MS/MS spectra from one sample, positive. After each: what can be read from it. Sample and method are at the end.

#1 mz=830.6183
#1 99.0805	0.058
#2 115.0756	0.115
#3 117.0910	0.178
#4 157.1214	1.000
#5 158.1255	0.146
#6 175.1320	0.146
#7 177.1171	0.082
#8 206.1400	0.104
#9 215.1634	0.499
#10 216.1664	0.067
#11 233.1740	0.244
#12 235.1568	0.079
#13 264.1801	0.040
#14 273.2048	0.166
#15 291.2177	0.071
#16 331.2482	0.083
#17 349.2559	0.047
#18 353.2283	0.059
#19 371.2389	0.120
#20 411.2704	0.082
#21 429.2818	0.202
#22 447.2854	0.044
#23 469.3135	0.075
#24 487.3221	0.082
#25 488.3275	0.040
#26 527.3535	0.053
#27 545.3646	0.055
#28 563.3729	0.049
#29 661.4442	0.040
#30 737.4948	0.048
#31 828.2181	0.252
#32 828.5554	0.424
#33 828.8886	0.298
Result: Fragments with one fitting formula: 117.0910 C6H13O2+, 115.0756 C6H11O2+, 99.0805 C6H11O+. RT = 10.0 min

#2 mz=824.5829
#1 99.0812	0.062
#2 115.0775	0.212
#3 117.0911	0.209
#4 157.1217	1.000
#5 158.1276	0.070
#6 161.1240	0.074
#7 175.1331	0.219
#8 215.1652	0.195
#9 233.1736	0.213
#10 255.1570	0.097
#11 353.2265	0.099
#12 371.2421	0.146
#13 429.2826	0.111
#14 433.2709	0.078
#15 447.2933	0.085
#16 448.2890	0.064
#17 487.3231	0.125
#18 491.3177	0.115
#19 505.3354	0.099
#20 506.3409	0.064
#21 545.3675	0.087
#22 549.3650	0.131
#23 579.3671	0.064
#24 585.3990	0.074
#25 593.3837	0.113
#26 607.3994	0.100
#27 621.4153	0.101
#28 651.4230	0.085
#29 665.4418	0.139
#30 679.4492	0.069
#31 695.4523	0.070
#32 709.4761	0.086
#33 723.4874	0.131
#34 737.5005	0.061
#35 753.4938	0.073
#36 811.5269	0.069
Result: Fragments with one fitting formula: 117.0911 C6H13O2+. RT = 10.0 min

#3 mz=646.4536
#1 115.0755	0.390 (C6H11O2+)
#2 117.0898	0.964
#3 157.1216	0.317
#4 175.1312	0.937
#5 186.1231	0.403
#6 233.1768	0.472
#7 313.1986	0.510
#8 331.2072	0.417
#9 371.2441	0.609 (C20H35O6+)
#10 387.2342	0.510
#11 389.2510	0.920 (C20H37O7+)
#12 390.2509	0.388
#13 409.2646	0.415
#14 429.2864	0.354
#15 445.2777	0.288 (C23H41O8+)
#16 447.2931	0.954 (C23H43O8+)
#17 448.2938	0.256
#18 467.3096	0.394
#19 487.3258	0.370 (C26H47O8+)
#20 496.3282	0.339
#21 505.3365	1.000 (C26H49O9+)
#22 525.3494	0.337
#23 554.8721	0.256
#24 563.3801	0.531 (C29H55O10+ (C5H9N lost))
#25 583.3947	0.258
#26 603.4086	0.280 (C32H59O10+ (C2H5N lost))
#27 621.4147	0.901
Result: Best ion formula, uncertain: C34H64NO10+. Confidence 0.51. RT = 10.0 min

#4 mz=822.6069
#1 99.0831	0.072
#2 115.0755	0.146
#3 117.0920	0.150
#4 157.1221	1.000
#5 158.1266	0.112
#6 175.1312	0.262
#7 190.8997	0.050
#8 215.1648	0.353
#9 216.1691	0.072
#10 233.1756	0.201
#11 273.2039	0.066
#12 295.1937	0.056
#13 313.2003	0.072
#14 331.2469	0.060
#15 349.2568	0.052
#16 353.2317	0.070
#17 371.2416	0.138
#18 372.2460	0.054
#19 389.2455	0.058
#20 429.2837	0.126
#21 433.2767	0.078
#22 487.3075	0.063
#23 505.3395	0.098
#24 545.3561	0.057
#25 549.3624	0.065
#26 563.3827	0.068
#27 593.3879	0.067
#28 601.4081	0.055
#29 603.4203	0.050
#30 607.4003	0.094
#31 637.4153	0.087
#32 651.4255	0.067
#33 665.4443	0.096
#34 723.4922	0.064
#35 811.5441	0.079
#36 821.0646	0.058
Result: Fragments with one fitting formula: 115.0755 C6H11O2+. RT = 10.0 min

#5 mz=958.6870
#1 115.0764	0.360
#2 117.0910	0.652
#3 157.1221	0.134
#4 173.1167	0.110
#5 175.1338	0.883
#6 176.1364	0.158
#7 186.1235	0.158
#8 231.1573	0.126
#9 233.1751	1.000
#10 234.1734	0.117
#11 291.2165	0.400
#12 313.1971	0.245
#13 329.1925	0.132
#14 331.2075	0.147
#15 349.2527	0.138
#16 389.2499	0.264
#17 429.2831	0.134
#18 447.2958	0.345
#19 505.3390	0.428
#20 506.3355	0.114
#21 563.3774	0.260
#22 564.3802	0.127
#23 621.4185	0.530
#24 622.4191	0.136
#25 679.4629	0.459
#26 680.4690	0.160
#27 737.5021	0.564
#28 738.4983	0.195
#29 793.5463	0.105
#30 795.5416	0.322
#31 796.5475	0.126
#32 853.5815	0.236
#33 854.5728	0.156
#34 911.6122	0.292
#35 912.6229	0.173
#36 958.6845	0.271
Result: Fragments with one fitting formula: 117.0910 C6H13O2+. RT = 10.1 min

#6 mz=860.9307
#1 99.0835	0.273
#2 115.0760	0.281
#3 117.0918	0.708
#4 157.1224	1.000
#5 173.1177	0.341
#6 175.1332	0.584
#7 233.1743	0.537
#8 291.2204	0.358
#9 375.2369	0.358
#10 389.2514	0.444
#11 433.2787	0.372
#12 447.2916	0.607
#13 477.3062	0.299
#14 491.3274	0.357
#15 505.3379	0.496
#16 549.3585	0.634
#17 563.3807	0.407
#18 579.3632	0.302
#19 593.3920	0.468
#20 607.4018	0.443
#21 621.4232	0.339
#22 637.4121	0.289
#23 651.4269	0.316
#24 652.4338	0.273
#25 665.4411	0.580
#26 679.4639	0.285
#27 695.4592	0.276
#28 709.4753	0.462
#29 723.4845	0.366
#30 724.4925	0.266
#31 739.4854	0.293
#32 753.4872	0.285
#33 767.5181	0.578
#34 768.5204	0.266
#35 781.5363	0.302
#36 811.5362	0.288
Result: Fragments with one fitting formula: 173.1177 C9H17O3+, 115.0760 C6H11O2+. RT = 10.1 min

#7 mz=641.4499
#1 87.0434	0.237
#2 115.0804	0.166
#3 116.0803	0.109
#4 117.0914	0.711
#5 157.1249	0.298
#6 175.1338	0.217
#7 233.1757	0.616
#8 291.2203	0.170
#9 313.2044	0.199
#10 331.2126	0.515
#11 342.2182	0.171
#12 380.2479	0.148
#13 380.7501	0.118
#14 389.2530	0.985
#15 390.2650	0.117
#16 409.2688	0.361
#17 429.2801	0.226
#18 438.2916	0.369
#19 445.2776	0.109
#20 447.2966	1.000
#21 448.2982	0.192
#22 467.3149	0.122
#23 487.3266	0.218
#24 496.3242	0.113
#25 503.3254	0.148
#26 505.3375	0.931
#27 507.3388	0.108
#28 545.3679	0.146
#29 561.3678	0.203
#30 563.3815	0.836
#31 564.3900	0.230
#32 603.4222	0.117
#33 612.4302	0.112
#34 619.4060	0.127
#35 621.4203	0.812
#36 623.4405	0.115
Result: Precursor loses H2O to 623.4405. Fragments with one fitting formula: 117.0914 C6H13O2+, 87.0434 C4H7O2+. RT = 10.2 min

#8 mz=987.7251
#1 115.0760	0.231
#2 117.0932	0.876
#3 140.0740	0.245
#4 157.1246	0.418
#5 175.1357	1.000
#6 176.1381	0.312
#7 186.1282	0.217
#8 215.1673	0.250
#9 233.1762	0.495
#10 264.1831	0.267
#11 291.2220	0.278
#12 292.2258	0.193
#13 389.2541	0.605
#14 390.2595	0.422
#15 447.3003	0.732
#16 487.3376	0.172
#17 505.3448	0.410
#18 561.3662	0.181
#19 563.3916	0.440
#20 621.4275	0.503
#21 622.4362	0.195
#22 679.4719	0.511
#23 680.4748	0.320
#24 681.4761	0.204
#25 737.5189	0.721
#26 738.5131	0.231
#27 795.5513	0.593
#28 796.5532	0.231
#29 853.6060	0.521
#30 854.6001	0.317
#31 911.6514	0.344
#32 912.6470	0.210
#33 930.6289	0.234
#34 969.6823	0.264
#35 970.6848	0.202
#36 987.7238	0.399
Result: Fragments with one fitting formula: 115.0760 C6H11O2+. RT = 10.3 min

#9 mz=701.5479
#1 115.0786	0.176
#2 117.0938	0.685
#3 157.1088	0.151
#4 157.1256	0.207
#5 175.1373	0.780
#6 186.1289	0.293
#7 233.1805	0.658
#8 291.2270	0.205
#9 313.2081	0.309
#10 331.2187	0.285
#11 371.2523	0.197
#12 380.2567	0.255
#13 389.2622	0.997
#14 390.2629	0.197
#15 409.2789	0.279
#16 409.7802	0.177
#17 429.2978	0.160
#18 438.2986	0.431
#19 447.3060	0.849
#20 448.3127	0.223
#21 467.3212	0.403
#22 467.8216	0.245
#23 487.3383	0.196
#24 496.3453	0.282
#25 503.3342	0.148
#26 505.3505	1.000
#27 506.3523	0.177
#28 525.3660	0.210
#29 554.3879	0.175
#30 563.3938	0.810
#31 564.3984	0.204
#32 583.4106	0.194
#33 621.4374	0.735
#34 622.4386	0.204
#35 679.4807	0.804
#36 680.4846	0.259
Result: Best ion formula, uncertain: C45H74NaO4+. A better scan would help confirm this. Some main peaks are unassigned, so the spectrum may be mixed. RT = 10.6 min

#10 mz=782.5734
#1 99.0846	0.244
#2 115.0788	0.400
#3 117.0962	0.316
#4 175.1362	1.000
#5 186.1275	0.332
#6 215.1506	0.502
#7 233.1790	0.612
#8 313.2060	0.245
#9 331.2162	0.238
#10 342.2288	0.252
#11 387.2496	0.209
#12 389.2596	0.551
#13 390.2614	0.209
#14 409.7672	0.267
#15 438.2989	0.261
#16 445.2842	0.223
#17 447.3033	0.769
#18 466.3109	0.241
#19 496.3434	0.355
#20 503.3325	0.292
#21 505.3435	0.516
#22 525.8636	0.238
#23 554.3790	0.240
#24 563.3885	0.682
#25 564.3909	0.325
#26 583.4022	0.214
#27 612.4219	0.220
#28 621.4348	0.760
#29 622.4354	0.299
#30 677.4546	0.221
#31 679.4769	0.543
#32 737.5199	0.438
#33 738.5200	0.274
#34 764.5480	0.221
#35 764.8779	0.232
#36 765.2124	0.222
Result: Best ion formula, uncertain: C44H81NO8P+. A better scan would help confirm this. RT = 11.4 min

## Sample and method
Acquired on: impact
Sample: run type: blank; method: C18 RP-UHPLC, Bruker Maxis Impact, positive ESI
Study: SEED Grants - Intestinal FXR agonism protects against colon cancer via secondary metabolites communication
Tags: SEED Grants, Mouse, GNPS, Metabolomics
